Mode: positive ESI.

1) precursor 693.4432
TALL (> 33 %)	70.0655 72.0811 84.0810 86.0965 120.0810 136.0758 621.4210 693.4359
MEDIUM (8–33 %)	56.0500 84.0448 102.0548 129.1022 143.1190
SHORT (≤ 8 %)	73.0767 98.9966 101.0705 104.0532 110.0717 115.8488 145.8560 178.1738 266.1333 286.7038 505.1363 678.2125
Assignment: Tentative formulas, best first: C36H61N4O9+ 0.09. Small ions: 136.0758 C8H10NO+, 129.1022 C6H13N2O+, 120.0810 C8H10N+, 110.0717 C5H8N3+, 102.0548 C4H8NO2+, 101.0705 C4H9N2O+, 86.0965 C5H12N+, 84.0810 C5H10N+, 84.0448 C4H6NO+, 73.0767 C3H9N2+, 72.0811 C4H10N+, 70.0655 C4H8N+, 56.0500 C3H6N+. Commonly read as 136.0758 (tyrosine immonium), 120.0810 (phenylalanine immonium), 86.0965 (leucine or isoleucine immonium), though other structures fit. RT = 5.5 min

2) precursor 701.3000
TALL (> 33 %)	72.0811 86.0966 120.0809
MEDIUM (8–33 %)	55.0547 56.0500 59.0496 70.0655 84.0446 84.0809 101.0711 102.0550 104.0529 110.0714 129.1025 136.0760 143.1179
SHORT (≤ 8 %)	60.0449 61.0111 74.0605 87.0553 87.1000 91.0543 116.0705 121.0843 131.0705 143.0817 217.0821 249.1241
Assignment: Small ions: 143.1179 C7H15N2O+, 136.0760 C8H10NO+, 129.1025 C6H13N2O+, 120.0809 C8H10N+, 110.0714 C5H8N3+, 102.0550 C4H8NO2+, 101.0711 C4H9N2O+, 86.0966 C5H12N+, 84.0809 C5H10N+, 84.0446 C4H6NO+, 74.0605 C3H8NO+, 72.0811 C4H10N+, 70.0655 C4H8N+, 60.0449 C2H6NO+, 59.0496 C3H7O+, 56.0500 C3H6N+, 55.0547 C4H7+. Commonly read as 136.0760 (tyrosine immonium), 120.0809 (phenylalanine immonium), 110.0714 (histidine immonium), though other structures fit. RT = 5.3 min

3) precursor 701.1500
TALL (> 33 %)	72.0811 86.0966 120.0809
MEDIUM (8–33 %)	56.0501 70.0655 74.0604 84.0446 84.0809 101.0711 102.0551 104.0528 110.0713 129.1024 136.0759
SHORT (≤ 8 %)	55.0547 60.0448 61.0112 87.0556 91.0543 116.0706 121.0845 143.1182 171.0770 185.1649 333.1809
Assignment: Small ions: 143.1182 C7H15N2O+, 136.0759 C8H10NO+, 129.1024 C6H13N2O+, 120.0809 C8H10N+, 110.0713 C5H8N3+, 102.0551 C4H8NO2+, 101.0711 C4H9N2O+, 86.0966 C5H12N+, 84.0809 C5H10N+, 84.0446 C4H6NO+, 74.0604 C3H8NO+, 72.0811 C4H10N+, 70.0655 C4H8N+, 56.0501 C3H6N+, 55.0547 C4H7+. Commonly read as 136.0759 (tyrosine immonium), 120.0809 (phenylalanine immonium), 110.0713 (histidine immonium), though other structures fit. RT = 5.5 min

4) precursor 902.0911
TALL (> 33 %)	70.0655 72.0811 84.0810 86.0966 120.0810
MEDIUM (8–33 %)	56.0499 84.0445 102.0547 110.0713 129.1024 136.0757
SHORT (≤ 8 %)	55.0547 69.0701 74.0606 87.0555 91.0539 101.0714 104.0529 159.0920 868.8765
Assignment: Small ions: 159.0920 C10H11N2+, 136.0757 C8H10NO+, 129.1024 C6H13N2O+, 120.0810 C8H10N+, 110.0713 C5H8N3+, 102.0547 C4H8NO2+, 101.0714 C4H9N2O+, 86.0966 C5H12N+, 84.0810 C5H10N+, 84.0445 C4H6NO+, 74.0606 C3H8NO+, 72.0811 C4H10N+, 70.0655 C4H8N+, 56.0499 C3H6N+. Commonly read as 136.0757 (tyrosine immonium), 120.0810 (phenylalanine immonium), 110.0713 (histidine immonium), though other structures fit. RT = 5.4 min

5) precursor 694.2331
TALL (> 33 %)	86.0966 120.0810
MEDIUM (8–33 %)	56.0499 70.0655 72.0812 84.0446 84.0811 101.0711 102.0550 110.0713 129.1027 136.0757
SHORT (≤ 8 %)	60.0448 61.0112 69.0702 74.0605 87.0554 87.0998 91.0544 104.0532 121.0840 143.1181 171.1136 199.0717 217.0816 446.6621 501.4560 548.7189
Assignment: Small ions: 136.0757 C8H10NO+, 129.1027 C6H13N2O+, 120.0810 C8H10N+, 110.0713 C5H8N3+, 102.0550 C4H8NO2+, 101.0711 C4H9N2O+, 86.0966 C5H12N+, 84.0811 C5H10N+, 84.0446 C4H6NO+, 72.0812 C4H10N+, 70.0655 C4H8N+, 56.0499 C3H6N+. Commonly read as 136.0757 (tyrosine immonium), 120.0810 (phenylalanine immonium), 110.0713 (histidine immonium), though other structures fit. RT = 5.2 min

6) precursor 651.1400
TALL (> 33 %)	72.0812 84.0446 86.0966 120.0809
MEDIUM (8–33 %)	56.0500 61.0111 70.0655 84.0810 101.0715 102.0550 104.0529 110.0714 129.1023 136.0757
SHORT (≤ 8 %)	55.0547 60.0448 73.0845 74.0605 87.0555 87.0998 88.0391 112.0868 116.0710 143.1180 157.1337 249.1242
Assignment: Small ions: 143.1180 C7H15N2O+, 136.0757 C8H10NO+, 129.1023 C6H13N2O+, 120.0809 C8H10N+, 116.0710 C5H10NO2+, 110.0714 C5H8N3+, 102.0550 C4H8NO2+, 101.0715 C4H9N2O+, 87.0555 C3H7N2O+, 86.0966 C5H12N+, 84.0810 C5H10N+, 84.0446 C4H6NO+, 74.0605 C3H8NO+, 72.0812 C4H10N+, 70.0655 C4H8N+, 60.0448 C2H6NO+, 56.0500 C3H6N+, 55.0547 C4H7+. Commonly read as 136.0757 (tyrosine immonium), 120.0809 (phenylalanine immonium), 110.0714 (histidine immonium), though other structures fit. RT = 5.3 min

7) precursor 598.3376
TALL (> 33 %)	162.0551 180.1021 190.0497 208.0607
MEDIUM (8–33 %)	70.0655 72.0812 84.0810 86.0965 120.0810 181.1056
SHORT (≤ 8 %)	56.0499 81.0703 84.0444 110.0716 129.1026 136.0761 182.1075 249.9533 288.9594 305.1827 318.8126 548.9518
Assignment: Small ions: 136.0761 C8H10NO+, 120.0810 C8H10N+, 86.0965 C5H12N+, 84.0810 C5H10N+, 72.0812 C4H10N+, 70.0655 C4H8N+. Commonly read as 86.0965 (leucine or isoleucine immonium), though other structures fit. RT = 5.2 min

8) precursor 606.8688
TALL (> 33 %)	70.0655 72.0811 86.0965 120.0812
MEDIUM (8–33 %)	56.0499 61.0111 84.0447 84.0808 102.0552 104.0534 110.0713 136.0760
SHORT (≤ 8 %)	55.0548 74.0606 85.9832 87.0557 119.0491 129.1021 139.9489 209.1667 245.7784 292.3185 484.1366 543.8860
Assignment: Small ions: 136.0760 C8H10NO+, 129.1021 C6H13N2O+, 120.0812 C8H10N+, 110.0713 C5H8N3+, 102.0552 C4H8NO2+, 87.0557 C3H7N2O+, 86.0965 C5H12N+, 84.0808 C5H10N+, 84.0447 C4H6NO+, 74.0606 C3H8NO+, 72.0811 C4H10N+, 70.0655 C4H8N+, 56.0499 C3H6N+, 55.0548 C4H7+. Commonly read as 136.0760 (tyrosine immonium), 120.0812 (phenylalanine immonium), 86.0965 (leucine or isoleucine immonium), though other structures fit. RT = 5.4 min

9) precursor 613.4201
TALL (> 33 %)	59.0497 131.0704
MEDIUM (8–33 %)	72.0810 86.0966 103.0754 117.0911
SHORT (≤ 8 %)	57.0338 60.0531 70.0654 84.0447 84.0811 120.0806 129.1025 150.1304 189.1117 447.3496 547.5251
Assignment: Tentative formulas, best first: C36H57N2O6+ 0.15. Small ions: 131.0704 C6H11O3+, 117.0911 C6H13O2+, 103.0754 C5H11O2+, 86.0966 C5H12N+, 72.0810 C4H10N+, 59.0497 C3H7O+. RT = 5.2 min

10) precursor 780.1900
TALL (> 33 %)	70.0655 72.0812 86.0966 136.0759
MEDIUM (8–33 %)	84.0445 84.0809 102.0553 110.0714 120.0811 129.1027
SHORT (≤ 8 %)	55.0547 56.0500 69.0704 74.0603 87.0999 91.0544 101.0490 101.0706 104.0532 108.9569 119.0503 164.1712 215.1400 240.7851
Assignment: Small ions: 136.0759 C8H10NO+, 129.1027 C6H13N2O+, 120.0811 C8H10N+, 110.0714 C5H8N3+, 102.0553 C4H8NO2+, 86.0966 C5H12N+, 84.0809 C5H10N+, 84.0445 C4H6NO+, 72.0812 C4H10N+, 70.0655 C4H8N+, 55.0547 C4H7+. Commonly read as 136.0759 (tyrosine immonium), 120.0811 (phenylalanine immonium), 86.0966 (leucine or isoleucine immonium), though other structures fit. RT = 5.3 min

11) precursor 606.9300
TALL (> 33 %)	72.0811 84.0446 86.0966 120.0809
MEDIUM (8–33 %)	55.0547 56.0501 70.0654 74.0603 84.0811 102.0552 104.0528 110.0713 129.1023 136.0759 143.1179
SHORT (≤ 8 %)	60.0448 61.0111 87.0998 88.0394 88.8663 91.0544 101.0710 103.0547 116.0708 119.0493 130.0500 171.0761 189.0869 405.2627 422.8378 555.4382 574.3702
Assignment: Small ions: 143.1179 C7H15N2O+, 136.0759 C8H10NO+, 129.1023 C6H13N2O+, 120.0809 C8H10N+, 110.0713 C5H8N3+, 102.0552 C4H8NO2+, 86.0966 C5H12N+, 84.0811 C5H10N+, 84.0446 C4H6NO+, 74.0603 C3H8NO+, 72.0811 C4H10N+, 70.0654 C4H8N+, 60.0448 C2H6NO+, 56.0501 C3H6N+, 55.0547 C4H7+. Commonly read as 136.0759 (tyrosine immonium), 120.0809 (phenylalanine immonium), 110.0713 (histidine immonium), though other structures fit. RT = 5.1 min

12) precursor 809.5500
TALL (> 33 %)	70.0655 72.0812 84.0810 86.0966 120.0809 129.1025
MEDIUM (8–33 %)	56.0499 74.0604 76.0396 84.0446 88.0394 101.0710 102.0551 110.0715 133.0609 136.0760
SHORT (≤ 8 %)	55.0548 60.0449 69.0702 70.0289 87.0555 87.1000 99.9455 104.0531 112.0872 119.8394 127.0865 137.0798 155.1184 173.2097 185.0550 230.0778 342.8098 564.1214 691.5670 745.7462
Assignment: Small ions: 136.0760 C8H10NO+, 129.1025 C6H13N2O+, 120.0809 C8H10N+, 110.0715 C5H8N3+, 102.0551 C4H8NO2+, 101.0710 C4H9N2O+, 88.0394 C3H6NO2+, 86.0966 C5H12N+, 84.0810 C5H10N+, 84.0446 C4H6NO+, 76.0396 C2H6NO2+, 74.0604 C3H8NO+, 72.0812 C4H10N+, 70.0655 C4H8N+, 56.0499 C3H6N+, 55.0548 C4H7+. Commonly read as 136.0760 (tyrosine immonium), 120.0809 (phenylalanine immonium), 110.0715 (histidine immonium), though other structures fit. RT = 5.4 min

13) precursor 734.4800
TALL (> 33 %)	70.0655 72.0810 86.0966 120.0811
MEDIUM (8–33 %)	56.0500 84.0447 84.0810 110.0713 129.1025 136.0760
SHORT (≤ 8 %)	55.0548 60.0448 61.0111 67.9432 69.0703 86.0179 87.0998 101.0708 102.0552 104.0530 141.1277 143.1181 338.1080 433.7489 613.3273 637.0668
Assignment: Best ion formula, uncertain: C37H64N7O8+. RT = 5.2 min.
Assigned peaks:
143.1181 C7H15N2O+
136.0760 C8H10NO+
129.1025 C6H13N2O+
120.0811 C8H10N+
110.0713 C5H8N3+
102.0552 C4H8NO2+
101.0708 C4H9N2O+
86.0966 C5H12N+
84.0810 C5H10N+
84.0447 C4H6NO+
72.0810 C4H10N+
70.0655 C4H8N+
56.0500 C3H6N+
55.0548 C4H7+

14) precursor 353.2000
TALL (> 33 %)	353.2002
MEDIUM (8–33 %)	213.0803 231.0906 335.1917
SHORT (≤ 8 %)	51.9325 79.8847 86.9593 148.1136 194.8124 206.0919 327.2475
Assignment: Likely metal adduct ion. RT = 5.3 min

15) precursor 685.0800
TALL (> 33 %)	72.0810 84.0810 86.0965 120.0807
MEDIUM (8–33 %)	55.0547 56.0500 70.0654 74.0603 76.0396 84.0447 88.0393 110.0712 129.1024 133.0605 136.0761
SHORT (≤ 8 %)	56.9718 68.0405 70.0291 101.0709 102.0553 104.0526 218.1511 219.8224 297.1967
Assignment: Small ions: 136.0761 C8H10NO+, 129.1024 C6H13N2O+, 120.0807 C8H10N+, 110.0712 C5H8N3+, 102.0553 C4H8NO2+, 101.0709 C4H9N2O+, 88.0393 C3H6NO2+, 86.0965 C5H12N+, 84.0810 C5H10N+, 84.0447 C4H6NO+, 76.0396 C2H6NO2+, 74.0603 C3H8NO+, 72.0810 C4H10N+, 70.0654 C4H8N+, 70.0291 C3H4NO+, 56.0500 C3H6N+, 55.0547 C4H7+. Commonly read as 136.0761 (tyrosine immonium), 120.0807 (phenylalanine immonium), 110.0712 (histidine immonium), though other structures fit. RT = 5.5 min

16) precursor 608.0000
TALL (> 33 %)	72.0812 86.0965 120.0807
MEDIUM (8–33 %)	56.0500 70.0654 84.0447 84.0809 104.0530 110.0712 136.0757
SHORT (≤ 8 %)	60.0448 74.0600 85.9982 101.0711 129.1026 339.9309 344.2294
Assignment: Small ions: 136.0757 C8H10NO+, 129.1026 C6H13N2O+, 120.0807 C8H10N+, 110.0712 C5H8N3+, 101.0711 C4H9N2O+, 86.0965 C5H12N+, 84.0809 C5H10N+, 84.0447 C4H6NO+, 74.0600 C3H8NO+, 72.0812 C4H10N+, 70.0654 C4H8N+, 60.0448 C2H6NO+, 56.0500 C3H6N+. Commonly read as 136.0757 (tyrosine immonium), 120.0807 (phenylalanine immonium), 86.0965 (leucine or isoleucine immonium), though other structures fit. RT = 5.5 min

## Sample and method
Species: Mus musculus
Mass spectrometer: Q Exactive
Preparation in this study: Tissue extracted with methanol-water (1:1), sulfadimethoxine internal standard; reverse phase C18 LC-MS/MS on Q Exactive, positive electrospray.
Material: caecum
Method: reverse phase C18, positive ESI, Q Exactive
Extract: methanol-water (1:1)
Study: ABX 3D Mouse Plates 1-16
